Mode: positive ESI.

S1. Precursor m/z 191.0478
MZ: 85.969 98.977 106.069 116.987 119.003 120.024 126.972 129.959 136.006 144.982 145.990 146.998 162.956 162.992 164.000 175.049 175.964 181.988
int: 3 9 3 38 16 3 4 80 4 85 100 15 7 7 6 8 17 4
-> Likely metal adduct ion. (p = 0.59). Retention time: 25.2 min.

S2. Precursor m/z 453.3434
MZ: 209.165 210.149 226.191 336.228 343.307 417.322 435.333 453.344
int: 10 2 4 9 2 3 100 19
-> Tentatively O=C1CCCCC(=O)NCCCCCCNC(=O)CCCCC(=O)NCCCCCCN1 (C24H44N4O4, [M+H]+). (p = 0.64). Retention time: 26.1 min.
Annotated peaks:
- 209.165 C12H21N2O+
- 226.191 C12H24N3O+
- 336.228 C18H30N3O3+ loss of C6H15NO
- 435.333 C24H43N4O3+ loss of H2O
- 453.344 C24H45N4O4+ (precursor)
Ranked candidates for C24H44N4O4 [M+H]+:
- 0.64 O=C1CCCCC(=O)NCCCCCCNC(=O)CCCCC(=O)NCCCCCCN1
- 0.08 O=C1CCCCCNC(=O)CCCCCNC(=O)CCCCCNC(=O)CCCCCN1
- 0.28 none of these

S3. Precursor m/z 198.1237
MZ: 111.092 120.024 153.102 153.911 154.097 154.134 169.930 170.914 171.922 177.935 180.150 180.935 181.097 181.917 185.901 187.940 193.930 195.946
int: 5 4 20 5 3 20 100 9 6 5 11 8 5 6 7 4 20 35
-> Best ion formula, uncertain: C9H16N3O2+. Some main peaks are unassigned, so the spectrum may be mixed. Retention time: 25.0 min.

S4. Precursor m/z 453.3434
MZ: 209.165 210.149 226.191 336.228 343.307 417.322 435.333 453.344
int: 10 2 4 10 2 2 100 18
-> Tentatively O=C1CCCCC(=O)NCCCCCCNC(=O)CCCCC(=O)NCCCCCCN1 (C24H44N4O4, [M+H]+). Likely class: Lactams. (p = 0.64). Retention time: 25.6 min.
Annotated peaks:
- 209.165 C12H21N2O+
- 226.191 C12H24N3O+
- 336.228 C18H30N3O3+ loss of C6H15NO
- 435.333 C24H43N4O3+ loss of H2O
- 453.344 C24H45N4O4+ (precursor)
Ranked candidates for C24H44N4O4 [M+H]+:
- 0.64 O=C1CCCCC(=O)NCCCCCCNC(=O)CCCCC(=O)NCCCCCCN1
- 0.08 O=C1CCCCCNC(=O)CCCCCNC(=O)CCCCCNC(=O)CCCCCN1
- 0.28 none of these

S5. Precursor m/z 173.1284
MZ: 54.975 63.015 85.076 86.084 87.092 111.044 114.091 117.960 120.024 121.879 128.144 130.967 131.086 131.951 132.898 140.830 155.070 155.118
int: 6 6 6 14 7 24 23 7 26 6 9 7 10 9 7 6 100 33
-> Best ion formula, uncertain: C8H17N2O2+. This spectrum alone may not be enough to confirm it. Some main peaks are unassigned, so the spectrum may be mixed. Retention time: 25.9 min.

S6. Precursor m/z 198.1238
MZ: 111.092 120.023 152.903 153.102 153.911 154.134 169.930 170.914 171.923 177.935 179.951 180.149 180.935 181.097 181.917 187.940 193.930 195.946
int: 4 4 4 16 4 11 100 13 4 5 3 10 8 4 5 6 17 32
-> Best ion formula, uncertain: C9H16N3O2+. Some main peaks are unassigned, so the spectrum may be mixed. Retention time: 25.6 min.

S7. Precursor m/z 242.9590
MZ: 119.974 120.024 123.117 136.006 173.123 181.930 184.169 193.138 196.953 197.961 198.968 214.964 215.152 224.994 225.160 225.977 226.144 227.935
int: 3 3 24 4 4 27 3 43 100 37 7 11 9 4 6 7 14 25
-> Likely iron adduct ion: FeC7H7O6+. (p = 0.52). Retention time: 25.5 min.

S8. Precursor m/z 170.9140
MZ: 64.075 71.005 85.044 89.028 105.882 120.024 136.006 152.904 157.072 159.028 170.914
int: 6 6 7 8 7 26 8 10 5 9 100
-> Best ion formula, uncertain: C2H3Cl3NaO+. Retention time: 25.3 min.

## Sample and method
Source given for the study: environmental samples
Mass spectrometer: LTQ Orbitrap Velos Pro
Time: day 14
Setting: Alex Branch stream
Microcosm type: biotic
Treatment: DBNPA biocide
Health: hydraulic fracturing impacted
Material: stream water
Study: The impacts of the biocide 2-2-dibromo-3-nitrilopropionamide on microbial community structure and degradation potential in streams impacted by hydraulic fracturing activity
